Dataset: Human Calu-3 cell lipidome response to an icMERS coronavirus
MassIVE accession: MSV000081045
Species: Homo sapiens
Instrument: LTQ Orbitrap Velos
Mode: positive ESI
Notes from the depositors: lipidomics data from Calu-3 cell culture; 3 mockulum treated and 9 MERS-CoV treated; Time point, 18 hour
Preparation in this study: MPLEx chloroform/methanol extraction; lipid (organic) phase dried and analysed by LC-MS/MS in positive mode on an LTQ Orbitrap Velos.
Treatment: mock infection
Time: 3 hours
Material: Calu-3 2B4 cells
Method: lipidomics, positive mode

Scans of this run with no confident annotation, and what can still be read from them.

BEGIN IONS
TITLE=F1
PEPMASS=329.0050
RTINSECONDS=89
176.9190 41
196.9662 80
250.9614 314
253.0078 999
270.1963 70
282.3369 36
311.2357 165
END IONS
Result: Likely inorganic or metal-containing ion. A better scan would help confirm this.

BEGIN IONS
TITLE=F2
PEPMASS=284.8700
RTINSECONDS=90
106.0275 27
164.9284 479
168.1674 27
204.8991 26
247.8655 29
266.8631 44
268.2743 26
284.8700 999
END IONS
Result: Likely inorganic or metal-containing ion.

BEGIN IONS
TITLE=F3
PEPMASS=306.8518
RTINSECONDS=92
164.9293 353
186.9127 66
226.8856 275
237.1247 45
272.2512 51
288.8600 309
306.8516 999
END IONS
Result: Likely inorganic or metal-containing ion. A better scan would help confirm this.

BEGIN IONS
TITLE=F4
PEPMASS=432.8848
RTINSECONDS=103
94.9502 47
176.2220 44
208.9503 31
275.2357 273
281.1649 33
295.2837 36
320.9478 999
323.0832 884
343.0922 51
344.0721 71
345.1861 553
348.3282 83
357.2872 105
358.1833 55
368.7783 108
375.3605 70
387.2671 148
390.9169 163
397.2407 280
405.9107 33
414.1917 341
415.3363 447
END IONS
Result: Likely inorganic or metal-containing ion. A better scan would help confirm this.

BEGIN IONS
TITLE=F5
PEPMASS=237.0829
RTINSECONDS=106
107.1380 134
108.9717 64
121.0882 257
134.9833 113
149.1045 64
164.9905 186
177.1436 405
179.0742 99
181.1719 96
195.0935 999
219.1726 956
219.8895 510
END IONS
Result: Reads as calcium adduct ion (CaC8H21O3S+). A better scan would help confirm this.

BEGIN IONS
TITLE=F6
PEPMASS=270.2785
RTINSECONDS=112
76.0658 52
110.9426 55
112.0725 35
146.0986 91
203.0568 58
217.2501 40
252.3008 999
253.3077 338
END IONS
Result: Tentative composition C17H36NO+. Much of the strong signal is not assigned to this ion.

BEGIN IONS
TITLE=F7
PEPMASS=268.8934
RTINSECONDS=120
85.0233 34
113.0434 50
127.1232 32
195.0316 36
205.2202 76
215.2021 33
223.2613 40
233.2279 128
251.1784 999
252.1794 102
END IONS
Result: Likely inorganic or metal-containing ion. A better scan would help confirm this.

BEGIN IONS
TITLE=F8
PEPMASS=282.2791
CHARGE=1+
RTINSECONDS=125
95.0852 85 C7H11+
97.0645 29 C6H9O+
97.1009 129 C7H13+
100.0754 59 C5H10NO+
107.0852 30 C8H11+
109.1011 69 C8H13+
111.0802 43 C7H11O+
111.1167 105 C8H15+
114.0912 111 C6H12NO+
121.1011 66 C9H13+
123.1170 49 C9H15+
125.0962 52 C8H13O+
125.1326 27 C9H17+
128.1070 85 C7H14NO+
135.1168 111 C10H15+
137.1323 29 C10H17+
139.1118 46 C9H15O+
142.1225 62 C8H16NO+
149.1325 97 C11H17+
151.1480 30 C11H19+
153.1275 35 C10H17O+
156.1382 40 C9H18NO+
163.1481 66
165.1638 24 C12H21+
167.1430 26 C11H19O+
170.1537 39 C10H20NO+
177.1636 48
181.1587 24 C12H21O+
184.1697 31 C11H22NO+
191.1794 39
198.1852 29 C12H24NO+
212.2010 30 C13H26NO+
226.2171 31 C14H28NO+
247.2421 355 C18H31+
265.2525 291 C18H33O+
282.2792 999 C18H36NO+ precursor
END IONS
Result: Tentatively the lipid FA 18:1 amide (C18H35NO, [M+H]+).

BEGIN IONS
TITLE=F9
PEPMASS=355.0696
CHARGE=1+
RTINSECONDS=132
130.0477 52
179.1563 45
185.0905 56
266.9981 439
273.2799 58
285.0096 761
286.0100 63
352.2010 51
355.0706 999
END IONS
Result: Likely siloxane background ion.

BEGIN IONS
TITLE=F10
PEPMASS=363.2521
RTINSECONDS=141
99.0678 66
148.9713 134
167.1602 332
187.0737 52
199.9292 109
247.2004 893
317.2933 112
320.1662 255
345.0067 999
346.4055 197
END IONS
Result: Tentative composition C22H35O4+. A better scan would help confirm this. Much of the strong signal is not assigned to this ion.

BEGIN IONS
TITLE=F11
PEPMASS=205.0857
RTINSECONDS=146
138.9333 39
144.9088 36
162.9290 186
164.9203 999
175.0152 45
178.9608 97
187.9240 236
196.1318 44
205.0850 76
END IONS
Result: Likely inorganic or metal-containing ion.

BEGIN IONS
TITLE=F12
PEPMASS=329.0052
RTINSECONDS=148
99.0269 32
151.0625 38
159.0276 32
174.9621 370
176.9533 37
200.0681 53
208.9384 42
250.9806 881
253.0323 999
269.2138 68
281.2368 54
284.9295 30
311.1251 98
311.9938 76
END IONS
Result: Likely inorganic or metal-containing ion. A better scan would help confirm this.

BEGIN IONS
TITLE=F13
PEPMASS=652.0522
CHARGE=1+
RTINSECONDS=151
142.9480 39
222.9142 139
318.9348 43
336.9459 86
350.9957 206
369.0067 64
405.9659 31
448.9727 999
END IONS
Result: Likely inorganic or metal-containing ion.

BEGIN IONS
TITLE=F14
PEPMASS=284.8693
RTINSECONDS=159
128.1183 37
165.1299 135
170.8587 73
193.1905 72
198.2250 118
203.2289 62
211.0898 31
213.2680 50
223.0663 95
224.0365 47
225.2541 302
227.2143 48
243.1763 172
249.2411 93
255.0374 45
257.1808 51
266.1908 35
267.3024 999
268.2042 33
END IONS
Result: Likely inorganic or metal-containing ion. A better scan would help confirm this.

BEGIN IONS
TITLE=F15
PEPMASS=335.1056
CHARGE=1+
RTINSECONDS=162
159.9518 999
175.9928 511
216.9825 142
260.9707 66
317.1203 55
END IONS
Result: Tentative composition C16H19N2O4S+. A better scan would help confirm this. Much of the strong signal is not assigned to this ion.

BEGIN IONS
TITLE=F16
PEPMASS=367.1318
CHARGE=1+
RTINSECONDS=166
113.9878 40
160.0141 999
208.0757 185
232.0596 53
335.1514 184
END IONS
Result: Ion formula C17H23N2O5S+; adduct and structure open. A better scan would help confirm this.
